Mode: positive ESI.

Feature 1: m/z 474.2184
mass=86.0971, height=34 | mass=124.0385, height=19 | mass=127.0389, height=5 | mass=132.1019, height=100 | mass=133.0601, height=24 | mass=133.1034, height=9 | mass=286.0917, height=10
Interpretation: Ion formula probably C18H36NO13+. Another ion of the same compound would help confirm this. RT 0.4 min.
Peaks:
  86.0971 C5H12N+
  124.0385 C6H6NO2+
  127.0389 C6H7O3+
  132.1019 C6H14NO2+

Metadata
Source given for the study: food metagenome
Acquired on: maXis
Sample: setting: solid material, frozen; method: C18 reverse phase UHPLC, ESI positive, Bruker maXis impact HD; material: Peach_raw; extract: ethanol-water (19:1); food category: food_source_plant
Title: GFOP - Food - Beverage - Data set 1
